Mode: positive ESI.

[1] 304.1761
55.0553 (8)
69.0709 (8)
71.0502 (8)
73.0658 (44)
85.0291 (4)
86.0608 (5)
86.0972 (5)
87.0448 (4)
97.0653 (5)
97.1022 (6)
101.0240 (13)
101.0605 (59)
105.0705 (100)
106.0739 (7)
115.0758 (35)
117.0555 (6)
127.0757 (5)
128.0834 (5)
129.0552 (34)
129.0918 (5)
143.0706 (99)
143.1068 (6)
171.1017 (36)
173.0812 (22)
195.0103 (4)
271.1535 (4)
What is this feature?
Tentative composition C14H26NO6+. The call may need more than this one scan. Confidence 0.63. tR 7.2 min.
Assigned peaks: m/z 55.0553 C4H7+; m/z 69.0709 C5H9+; m/z 71.0502 C4H7O+; m/z 73.0658 C4H9O+; m/z 85.0291 C4H5O2+; m/z 87.0448 C4H7O2+; m/z 97.0653 C6H9O+; m/z 97.1022 C7H13+; m/z 101.0240 C4H5O3+; m/z 101.0605 C5H9O2+; m/z 105.0705 C8H9+ (C6H17NO6 lost); m/z 115.0758 C6H11O2+ (C8H15NO4 lost); m/z 117.0555 C5H9O3+ (C9H17NO3 lost); m/z 127.0757 C7H11O2+ (C7H15NO4 lost); m/z 129.0552 C6H9O3+ (C8H17NO3 lost); m/z 129.0918 C7H13O2+ (C7H13NO4 lost); m/z 143.1068 C8H15O2+ (C6H11NO4 lost); m/z 171.1017 C9H15O3+ (C5H11NO3 lost); m/z 173.0812 C8H13O4+ (C6H13NO2 lost)

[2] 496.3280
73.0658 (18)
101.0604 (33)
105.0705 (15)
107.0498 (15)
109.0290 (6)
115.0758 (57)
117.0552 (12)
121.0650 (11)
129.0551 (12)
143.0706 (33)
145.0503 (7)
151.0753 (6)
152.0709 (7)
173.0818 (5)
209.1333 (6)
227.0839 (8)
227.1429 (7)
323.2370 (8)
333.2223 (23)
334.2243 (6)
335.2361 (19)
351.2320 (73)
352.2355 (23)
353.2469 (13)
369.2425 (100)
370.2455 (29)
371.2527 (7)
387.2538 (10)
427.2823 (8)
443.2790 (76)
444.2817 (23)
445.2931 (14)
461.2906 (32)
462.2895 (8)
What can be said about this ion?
Tentative composition C27H46NO7+. Confidence 0.59. tR 7.2 min.
Assigned peaks: m/z 73.0658 C4H9O+; m/z 101.0604 C5H9O2+; m/z 105.0705 C8H9+; m/z 107.0498 C7H7O+; m/z 109.0290 C6H5O2+; m/z 115.0758 C6H11O2+; m/z 117.0552 C5H9O3+; m/z 121.0650 C8H9O+; m/z 129.0551 C6H9O3+; m/z 145.0503 C6H9O4+; m/z 151.0753 C9H11O2+; m/z 152.0709 C8H10NO2+; m/z 173.0818 C8H13O4+; m/z 209.1333 C16H17+; m/z 227.1429 C16H19O+; m/z 333.2223 C24H29O+ (C3H17NO6 lost); m/z 335.2361 C24H31O+ (C3H15NO6 lost); m/z 351.2320 C24H31O2+ (C3H15NO5 lost); m/z 353.2469 C24H33O2+ (C3H13NO5 lost); m/z 369.2425 C24H33O3+ (C3H13NO4 lost); m/z 387.2538 C24H35O4+ (C3H11NO3 lost); m/z 443.2790 C27H39O5+ (2 H2O + NH3 lost); m/z 461.2906 C27H41O6+ (H2O + NH3 lost); m/z 462.2895 C26H40NO6+ (CH6O lost)
Ranked candidates for C27H42O7 [M+NH4]+: COC(=O)CCC(C)C1CCC2C3C(=O)C(O)C4CC(O)CCC4(C)C3CC(OC(C)=O)C12C: 13%; not listed: 87%

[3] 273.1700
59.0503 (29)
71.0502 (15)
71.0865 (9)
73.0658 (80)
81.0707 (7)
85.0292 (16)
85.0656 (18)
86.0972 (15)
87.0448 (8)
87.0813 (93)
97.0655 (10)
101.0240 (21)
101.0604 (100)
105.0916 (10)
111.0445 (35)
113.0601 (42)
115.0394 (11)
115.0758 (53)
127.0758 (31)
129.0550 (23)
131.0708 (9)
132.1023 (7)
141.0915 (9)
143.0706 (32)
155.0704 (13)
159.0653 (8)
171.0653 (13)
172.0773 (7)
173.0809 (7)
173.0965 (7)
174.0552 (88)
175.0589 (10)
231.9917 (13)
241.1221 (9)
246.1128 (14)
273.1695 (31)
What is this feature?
Fragments with one fitting formula: 115.0394 C5H7O3+, 105.0916 C5H13O2+, 101.0604 C5H9O2+, 101.0240 C4H5O3+, 97.0655 C6H9O+, 87.0813 C5H11O+, 87.0448 C4H7O2+, 86.0972 C5H12N+, 85.0656 C5H9O+, 85.0292 C4H5O2+, 81.0707 C6H9+, 73.0658 C4H9O+, 71.0865 C5H11+, 71.0502 C4H7O+, 59.0503 C3H7O+. No formula scored well. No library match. tR 7.2 min.

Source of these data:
Sample origin: Fusarium fujikuroi
Mass spectrometer: Q Exactive
Medium: high-nitrogen ICI medium (60 mM NH4NO3)
Material: culture extract
Treatment: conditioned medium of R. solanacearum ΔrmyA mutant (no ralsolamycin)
Project: Fusarium
